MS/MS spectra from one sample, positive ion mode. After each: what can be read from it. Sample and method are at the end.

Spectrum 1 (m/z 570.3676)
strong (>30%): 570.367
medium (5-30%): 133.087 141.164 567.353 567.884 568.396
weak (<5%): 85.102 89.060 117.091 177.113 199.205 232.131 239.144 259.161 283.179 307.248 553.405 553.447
Fragments with one fitting formula: 141.164 C10H21+, 117.091 C6H13O2+, 89.060 C4H9O2+. Possible markers: 89.060 (polyethylene glycol unit). Formula: undetermined. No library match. Elutes at 6.8 min.

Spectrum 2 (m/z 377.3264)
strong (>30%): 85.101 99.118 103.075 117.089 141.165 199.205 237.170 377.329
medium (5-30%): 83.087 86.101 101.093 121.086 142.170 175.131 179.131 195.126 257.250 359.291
Fragments with one fitting formula: 121.086 C5H13O3+, 85.101 C6H13+. Formula: undetermined. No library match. Elutes at 6.8 min.

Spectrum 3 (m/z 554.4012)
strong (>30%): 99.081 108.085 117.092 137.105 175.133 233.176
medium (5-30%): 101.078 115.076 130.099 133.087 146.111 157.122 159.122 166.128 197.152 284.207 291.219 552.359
Fragments with one fitting formula: 157.122 C9H17O2+, 99.081 C6H11O+. Formula: undetermined. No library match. Elutes at 6.8 min.

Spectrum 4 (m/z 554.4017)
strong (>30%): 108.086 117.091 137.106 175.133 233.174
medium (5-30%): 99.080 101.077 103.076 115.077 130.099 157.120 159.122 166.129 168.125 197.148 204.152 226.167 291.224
Fragments with one fitting formula: 117.091 C6H13O2+, 99.080 C6H11O+. Formula: undetermined. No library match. Elutes at 6.8 min.

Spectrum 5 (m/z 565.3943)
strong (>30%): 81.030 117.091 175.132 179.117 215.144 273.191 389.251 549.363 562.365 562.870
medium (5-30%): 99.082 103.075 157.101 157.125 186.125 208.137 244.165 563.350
Fragments with one fitting formula: 157.101 C12H13+, 117.091 C6H13O2+, 103.075 C5H11O2+. Formula: undetermined. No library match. Elutes at 6.8 min.

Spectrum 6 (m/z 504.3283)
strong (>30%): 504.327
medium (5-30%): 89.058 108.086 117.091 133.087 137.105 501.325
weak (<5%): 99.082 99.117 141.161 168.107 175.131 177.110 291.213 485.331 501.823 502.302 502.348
Fragments with one fitting formula: 117.091 C6H13O2+, 99.117 C7H15+. Formula: undetermined. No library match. Elutes at 6.8 min.

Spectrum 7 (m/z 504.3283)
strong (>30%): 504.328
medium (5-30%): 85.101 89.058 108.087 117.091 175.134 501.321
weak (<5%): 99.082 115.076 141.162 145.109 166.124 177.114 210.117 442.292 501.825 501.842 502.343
Fragments with one fitting formula: 117.091 C6H13O2+, 85.101 C6H13+. Formula: undetermined. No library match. Elutes at 6.8 min.

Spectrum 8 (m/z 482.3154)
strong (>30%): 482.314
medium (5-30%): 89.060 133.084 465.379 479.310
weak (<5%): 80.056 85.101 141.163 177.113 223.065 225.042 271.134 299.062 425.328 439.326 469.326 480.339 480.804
Fragments with one fitting formula: 89.060 C4H9O2+, 85.101 C6H13+. Possible markers: 89.060 (polyethylene glycol unit). Formula: undetermined. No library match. Elutes at 6.8 min.

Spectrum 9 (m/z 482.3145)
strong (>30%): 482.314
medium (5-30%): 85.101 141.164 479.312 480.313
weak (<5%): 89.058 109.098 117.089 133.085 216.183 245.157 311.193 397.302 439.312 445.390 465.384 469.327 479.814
Fragments with one fitting formula: 141.164 C10H21+, 85.101 C6H13+. Formula: undetermined. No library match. Elutes at 6.8 min.

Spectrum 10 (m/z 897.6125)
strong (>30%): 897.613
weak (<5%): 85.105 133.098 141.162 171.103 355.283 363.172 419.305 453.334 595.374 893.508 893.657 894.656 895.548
Best ion formula, uncertain: C44H90NaO16+. Another ion of the same compound would help confirm this. Elutes at 6.8 min.

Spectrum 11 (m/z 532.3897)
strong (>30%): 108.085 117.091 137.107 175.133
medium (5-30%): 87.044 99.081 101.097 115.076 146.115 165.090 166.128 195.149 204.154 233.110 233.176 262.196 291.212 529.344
Fragments with one fitting formula: 137.107 C8H13N2+, 117.091 C6H13O2+, 115.076 C6H11O2+, 101.097 C6H13O+, 87.044 C4H7O2+. Formula: undetermined. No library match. Elutes at 6.8 min.

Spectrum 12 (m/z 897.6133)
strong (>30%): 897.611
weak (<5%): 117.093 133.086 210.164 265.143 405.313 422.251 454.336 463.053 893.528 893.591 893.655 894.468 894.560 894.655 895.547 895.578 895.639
Best ion formula, uncertain: C44H90NaO16+. Another ion of the same compound would help confirm this. Elutes at 6.8 min.

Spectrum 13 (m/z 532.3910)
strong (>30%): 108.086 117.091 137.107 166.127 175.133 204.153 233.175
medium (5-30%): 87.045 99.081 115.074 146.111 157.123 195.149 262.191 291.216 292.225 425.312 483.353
Fragments with one fitting formula: 137.107 C8H13N2+, 117.091 C6H13O2+, 99.081 C6H11O+. Formula: undetermined. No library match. Elutes at 6.9 min.

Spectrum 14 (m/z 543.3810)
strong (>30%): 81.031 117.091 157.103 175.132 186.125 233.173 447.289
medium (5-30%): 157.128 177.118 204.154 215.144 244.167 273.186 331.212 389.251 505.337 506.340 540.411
Fragments with one fitting formula: 117.091 C6H13O2+. Formula: undetermined. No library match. Elutes at 6.9 min.

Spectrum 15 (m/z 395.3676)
strong (>30%): 395.367 [C29H47+ (precursor)]
medium (5-30%): 81.070 [C6H9+] 133.101 [C10H13+] 145.101 [C11H13+] 147.117 [C11H15+] 159.118
weak (<5%): 83.085 [C6H11+] 85.100 [C6H13+] 95.085 [C7H11+] 109.101 [C8H13+] 131.086 [C10H11+] 161.133 [C12H17+] 173.132 [C13H17+] 187.146 201.163 [C15H21+] 213.164 [C16H21+] 275.272 [C20H35+] 289.288 [C21H37+]
Best ion formula, uncertain: C29H47+. Likely class: Steroids and steroid derivatives. Elutes at 6.9 min.
Candidates, with the chance of each: Ikshusterol, CCC(CCC(C)C1CCC2C3C(O)C=C4CC(O)CCC4(C)C3CCC12C)C(C)C as [M+H-2H2O]+ (0.19) | Stigmast-4-ene-3,6-diol, CCC(CCC(C)C1CCC2C3CC(O)C4=CC(O)CCC4(C)C3CCC12C)C(C)C as [M+H-2H2O]+ (0.04) | CCC(CCC(C)C1CCC2C3C=CC4=CC=CCC4(C)C3CCC12C)C(C)C as [M+H]+ (0.04) | other (0.73)
